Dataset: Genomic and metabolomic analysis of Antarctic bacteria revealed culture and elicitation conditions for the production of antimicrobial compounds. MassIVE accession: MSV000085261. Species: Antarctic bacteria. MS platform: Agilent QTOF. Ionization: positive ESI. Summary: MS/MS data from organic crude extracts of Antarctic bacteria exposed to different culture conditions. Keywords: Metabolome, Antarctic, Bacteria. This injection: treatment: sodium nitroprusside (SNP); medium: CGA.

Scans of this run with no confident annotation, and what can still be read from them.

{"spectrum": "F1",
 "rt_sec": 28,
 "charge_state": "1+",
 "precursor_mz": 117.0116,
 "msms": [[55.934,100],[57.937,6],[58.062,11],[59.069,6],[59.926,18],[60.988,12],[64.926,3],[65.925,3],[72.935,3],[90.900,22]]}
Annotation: Reads as inorganic or metal-containing ion. (p = 0.80)

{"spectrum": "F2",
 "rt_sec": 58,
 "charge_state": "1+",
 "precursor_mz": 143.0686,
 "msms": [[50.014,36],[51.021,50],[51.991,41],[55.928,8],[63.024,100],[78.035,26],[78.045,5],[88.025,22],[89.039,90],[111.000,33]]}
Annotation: Tentative composition C7H11O3+. A better scan would help confirm this. (p = 0.61).
Annotated peaks: m/z 51.021 C4H3+ | m/z 63.024 C5H3+ | m/z 89.039 C7H5+

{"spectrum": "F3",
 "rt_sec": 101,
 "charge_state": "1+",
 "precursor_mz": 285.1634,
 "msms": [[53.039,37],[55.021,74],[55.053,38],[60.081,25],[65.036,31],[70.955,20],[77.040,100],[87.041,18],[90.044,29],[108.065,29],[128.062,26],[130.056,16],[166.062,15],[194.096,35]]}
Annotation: Small ions: 108.065 C3H10NO3+, 60.081 C3H10N+, 55.053 C4H7+, 53.039 C4H5+.

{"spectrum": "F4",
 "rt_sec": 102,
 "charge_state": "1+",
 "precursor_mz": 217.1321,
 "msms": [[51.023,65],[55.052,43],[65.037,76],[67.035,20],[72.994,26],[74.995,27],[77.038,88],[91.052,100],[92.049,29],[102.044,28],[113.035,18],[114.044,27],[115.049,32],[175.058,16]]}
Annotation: Tentative composition C13H17N2O+. This ion alone may not settle the call. Some main peaks are unassigned, so the spectrum may be mixed.

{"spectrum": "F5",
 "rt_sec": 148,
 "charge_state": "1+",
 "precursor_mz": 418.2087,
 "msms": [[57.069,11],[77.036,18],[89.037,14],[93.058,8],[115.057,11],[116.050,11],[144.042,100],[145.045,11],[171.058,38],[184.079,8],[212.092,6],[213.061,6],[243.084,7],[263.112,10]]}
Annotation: Small ions: 116.050 C8H6N+, 57.069 C4H9+.

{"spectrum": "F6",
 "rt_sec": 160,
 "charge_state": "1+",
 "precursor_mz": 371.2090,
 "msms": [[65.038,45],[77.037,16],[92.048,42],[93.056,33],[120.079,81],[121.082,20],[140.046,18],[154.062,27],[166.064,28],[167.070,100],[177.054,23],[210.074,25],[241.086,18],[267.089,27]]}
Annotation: Ranked ion formulas (unconfirmed): C18H32N2O4P+ (83% of fragment height).

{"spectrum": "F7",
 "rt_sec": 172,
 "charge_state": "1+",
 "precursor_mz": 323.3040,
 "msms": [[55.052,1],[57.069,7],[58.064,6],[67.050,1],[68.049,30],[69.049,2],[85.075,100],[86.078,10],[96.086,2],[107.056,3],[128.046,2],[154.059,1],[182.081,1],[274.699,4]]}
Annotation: C20H39N2O+; most likely C20H38N2O as [M+H]+. No structure assigned. (p = 0.79).
Annotated peaks: m/z 57.069 C4H9+ | m/z 58.064 C3H8N+ | m/z 68.049 C4H6N+ | m/z 85.075 C4H9N2+
